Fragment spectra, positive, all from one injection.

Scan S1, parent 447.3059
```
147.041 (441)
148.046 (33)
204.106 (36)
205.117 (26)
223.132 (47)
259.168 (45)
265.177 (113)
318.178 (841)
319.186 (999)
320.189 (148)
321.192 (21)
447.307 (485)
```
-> Ion formula probably C25H44NaO5+. Another ion of the same compound would help confirm this. RT 7.4 min.

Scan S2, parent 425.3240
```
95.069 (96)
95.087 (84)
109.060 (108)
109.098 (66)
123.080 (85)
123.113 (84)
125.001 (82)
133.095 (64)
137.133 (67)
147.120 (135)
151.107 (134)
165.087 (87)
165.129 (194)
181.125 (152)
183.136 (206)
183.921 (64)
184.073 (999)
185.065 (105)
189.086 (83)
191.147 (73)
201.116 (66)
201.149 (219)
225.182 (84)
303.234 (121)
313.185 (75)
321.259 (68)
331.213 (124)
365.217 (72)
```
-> By mass alone: 151.107 C5H15N2O3+, 137.133 C10H17+. RT 7.5 min.

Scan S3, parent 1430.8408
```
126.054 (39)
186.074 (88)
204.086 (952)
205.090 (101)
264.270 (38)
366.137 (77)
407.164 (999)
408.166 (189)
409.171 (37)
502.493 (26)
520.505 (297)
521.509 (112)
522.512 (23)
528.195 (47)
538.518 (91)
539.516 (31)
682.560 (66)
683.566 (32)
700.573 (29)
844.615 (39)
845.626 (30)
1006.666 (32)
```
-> Peaks explained: 366.137 C14H24NO10+, 204.086 C8H14NO5+, 186.074 C8H12NO4+. [M+H]+ of C68H123N3O28; a weak lead is i-Forssman d18:1/16:0, CCCCCCCCCCCCCC=CC(O)C(COC1OC(CO)C(OC2OC(CO)C(O)C(OC3OC(CO)C(O)C(OC4OC(CO)C(O)C(OC5OC(CO)C(O)C(O)C5NC(C)=O)C4NC(C)=O)C3O)C2O)C(O)C1O)NC(=O)CCCCCCCCCCCCCCC or something close to it. Likely class: Sphingolipids. RT 7.8 min.
Chance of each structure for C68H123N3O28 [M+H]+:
0.19 Forssman d18:1/16:0, CCCCCCCCCCCCCC=CC(O)C(COC1OC(CO)C(OC2OC(CO)C(OC3OC(CO)C(O)C(OC4OC(CO)C(O)C(OC5OC(CO)C(O)C(O)C5NC(C)=O)C4NC(C)=O)C3O)C(O)C2O)C(O)C1O)NC(=O)CCCCCCCCCCCCCCC
0.17 i-Forssman d18:1/16:0, CCCCCCCCCCCCCC=CC(O)C(COC1OC(CO)C(OC2OC(CO)C(O)C(OC3OC(CO)C(O)C(OC4OC(CO)C(O)C(OC5OC(CO)C(O)C(O)C5NC(C)=O)C4NC(C)=O)C3O)C2O)C(O)C1O)NC(=O)CCCCCCCCCCCCCCC
0.04 CCCCCCCCCCCCCC=CC(O)C(COC1OC(CO)C(OC2OC(CO)C(OC3OC(CO)C(O)C(OC4OC(COC5OC(CO)C(O)C(O)C5NC(C)=O)C(O)C(O)C4NC(C)=O)C3O)C(O)C2O)C(O)C1O)NC(=O)CCCCCCCCCCCCCCC
0.60 other

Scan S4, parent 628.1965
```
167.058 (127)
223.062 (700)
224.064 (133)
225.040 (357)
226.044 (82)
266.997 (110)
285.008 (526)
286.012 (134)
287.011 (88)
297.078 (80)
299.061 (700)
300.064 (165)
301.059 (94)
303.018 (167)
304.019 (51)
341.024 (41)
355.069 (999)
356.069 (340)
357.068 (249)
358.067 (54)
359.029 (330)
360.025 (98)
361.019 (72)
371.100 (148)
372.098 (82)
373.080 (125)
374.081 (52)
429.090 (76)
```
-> Reads as siloxane background ion. RT 8.1 min.

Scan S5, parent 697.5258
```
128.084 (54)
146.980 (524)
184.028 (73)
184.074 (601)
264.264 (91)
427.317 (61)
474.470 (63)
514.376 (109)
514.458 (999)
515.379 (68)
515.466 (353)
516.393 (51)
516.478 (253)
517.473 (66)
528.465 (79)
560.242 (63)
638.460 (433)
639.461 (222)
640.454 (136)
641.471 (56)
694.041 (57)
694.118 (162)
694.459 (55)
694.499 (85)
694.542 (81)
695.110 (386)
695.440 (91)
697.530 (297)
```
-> Main product ions: 516.478 C34H62NO2+, 514.458 C34H60NO2+. A weak lead: SM 34:4;O2, C39H73N2O6P, [M+H]+. RT 8.4 min.

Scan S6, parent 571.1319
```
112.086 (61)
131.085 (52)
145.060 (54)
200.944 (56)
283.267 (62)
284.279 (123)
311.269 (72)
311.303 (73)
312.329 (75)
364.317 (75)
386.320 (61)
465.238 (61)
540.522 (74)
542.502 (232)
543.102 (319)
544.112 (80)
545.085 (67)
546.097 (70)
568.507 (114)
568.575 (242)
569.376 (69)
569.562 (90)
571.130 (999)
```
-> Neutral losses: C2H4 to 543.102. By mass alone: 131.085 C10H11+. RT 8.5 min.

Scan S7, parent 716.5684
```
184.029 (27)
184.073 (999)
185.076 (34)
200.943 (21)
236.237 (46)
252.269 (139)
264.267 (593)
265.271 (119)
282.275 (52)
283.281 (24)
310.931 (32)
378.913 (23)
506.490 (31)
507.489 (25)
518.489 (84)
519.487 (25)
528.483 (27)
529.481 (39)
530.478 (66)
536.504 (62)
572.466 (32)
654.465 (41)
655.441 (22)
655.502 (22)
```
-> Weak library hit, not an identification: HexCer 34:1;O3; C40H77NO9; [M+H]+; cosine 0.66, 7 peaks. RT 8.5 min.

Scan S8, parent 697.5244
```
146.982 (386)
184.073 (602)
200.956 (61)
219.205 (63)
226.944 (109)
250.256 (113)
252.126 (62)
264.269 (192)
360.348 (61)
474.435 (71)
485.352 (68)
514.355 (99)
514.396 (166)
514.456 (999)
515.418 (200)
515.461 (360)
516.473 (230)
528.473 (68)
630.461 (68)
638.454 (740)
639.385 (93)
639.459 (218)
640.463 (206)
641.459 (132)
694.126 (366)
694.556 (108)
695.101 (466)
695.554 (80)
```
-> Assigned ions: 641.459 C33H67N2NaO6P+, 640.463 C34H68NNaO6P+, 264.269 C18H34N+, 146.982 C2H5NaO4P+. A weak lead: SM 32:1;O2, C37H75N2O6P, [M+Na]+. RT 8.5 min.

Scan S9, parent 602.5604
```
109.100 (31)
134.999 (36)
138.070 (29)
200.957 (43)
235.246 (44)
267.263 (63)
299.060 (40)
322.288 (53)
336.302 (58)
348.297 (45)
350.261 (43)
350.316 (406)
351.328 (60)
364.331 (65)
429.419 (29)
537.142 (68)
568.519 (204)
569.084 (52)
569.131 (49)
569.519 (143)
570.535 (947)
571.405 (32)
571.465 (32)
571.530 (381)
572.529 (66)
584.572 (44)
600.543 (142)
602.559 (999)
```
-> Reads as inorganic or metal-containing ion. RT 8.5 min.

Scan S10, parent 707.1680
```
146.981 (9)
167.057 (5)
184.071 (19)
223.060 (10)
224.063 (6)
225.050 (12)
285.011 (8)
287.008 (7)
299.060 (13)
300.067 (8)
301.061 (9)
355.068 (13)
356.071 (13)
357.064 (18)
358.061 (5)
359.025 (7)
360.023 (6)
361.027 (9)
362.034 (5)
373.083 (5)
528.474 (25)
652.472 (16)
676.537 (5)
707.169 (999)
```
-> Reads as siloxane background ion. This scan alone may not settle the call. RT 8.6 min.

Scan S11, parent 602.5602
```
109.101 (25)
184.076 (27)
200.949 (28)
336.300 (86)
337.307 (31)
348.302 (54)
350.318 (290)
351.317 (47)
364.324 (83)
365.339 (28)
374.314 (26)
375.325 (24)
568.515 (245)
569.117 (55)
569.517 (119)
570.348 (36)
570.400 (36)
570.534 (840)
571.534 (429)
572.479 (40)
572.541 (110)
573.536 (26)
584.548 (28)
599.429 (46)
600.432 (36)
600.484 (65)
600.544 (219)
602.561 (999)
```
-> Reads as inorganic or metal-containing ion. RT 8.6 min.

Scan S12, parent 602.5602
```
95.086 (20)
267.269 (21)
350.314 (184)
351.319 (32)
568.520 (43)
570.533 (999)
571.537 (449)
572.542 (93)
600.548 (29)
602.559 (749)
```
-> Reads as inorganic or metal-containing ion. RT 8.6 min.

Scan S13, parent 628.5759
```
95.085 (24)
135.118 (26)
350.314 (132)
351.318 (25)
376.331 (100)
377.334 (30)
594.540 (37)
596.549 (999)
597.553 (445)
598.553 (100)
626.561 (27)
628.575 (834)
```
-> Reads as inorganic or metal-containing ion. RT 8.7 min.

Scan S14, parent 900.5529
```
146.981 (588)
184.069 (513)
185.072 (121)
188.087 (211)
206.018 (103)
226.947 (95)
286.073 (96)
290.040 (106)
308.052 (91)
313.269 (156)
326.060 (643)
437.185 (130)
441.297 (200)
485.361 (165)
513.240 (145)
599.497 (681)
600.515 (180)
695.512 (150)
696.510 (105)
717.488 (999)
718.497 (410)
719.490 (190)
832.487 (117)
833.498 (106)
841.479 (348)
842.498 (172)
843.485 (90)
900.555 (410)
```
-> [M+Na]+ of C45H84NO13P; a weak lead is CCCCCC=CCC=CCCCCCCCC(=O)OC(COC(=O)CCCCCCCCCCCCCCC)COP(=O)(O)OCCNCC1(O)OCC(O)C(O)C1O or something close to it. Likely class: Glycerophospholipids. This scan alone may not settle the call. RT 8.7 min.
Chance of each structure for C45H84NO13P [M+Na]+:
0.62 CCCCCC=CCC=CCCCCCCCC(=O)OC(COC(=O)CCCCCCCCCCCCCCC)COP(=O)(O)OCCNCC1(O)OCC(O)C(O)C1O
0.04 CCCCCC=CCC=CCCCCCCCC(=O)OC(COC(=O)CCCCCCCCCCCCCCC)COP(=O)(O)OCCNC1OC(CO)C(O)C(O)C1O
0.34 other

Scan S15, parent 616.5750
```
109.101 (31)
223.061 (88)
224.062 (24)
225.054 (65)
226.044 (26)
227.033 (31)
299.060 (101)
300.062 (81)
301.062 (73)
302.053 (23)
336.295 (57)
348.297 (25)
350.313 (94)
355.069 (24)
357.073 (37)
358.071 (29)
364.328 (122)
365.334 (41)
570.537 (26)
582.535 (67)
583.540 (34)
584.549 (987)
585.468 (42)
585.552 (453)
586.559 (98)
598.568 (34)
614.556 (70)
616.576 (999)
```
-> Candidate ion formulas, none certain: C39H74N3O2+, score 0.32. Neutral losses: CH4O to 584.549. RT 8.8 min.

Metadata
Source given for the study: animalia
Acquired on: maXis
Preparation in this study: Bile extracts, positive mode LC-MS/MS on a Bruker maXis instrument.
Material: bile
Method: positive mode LC-MS/MS, maXis
Dataset: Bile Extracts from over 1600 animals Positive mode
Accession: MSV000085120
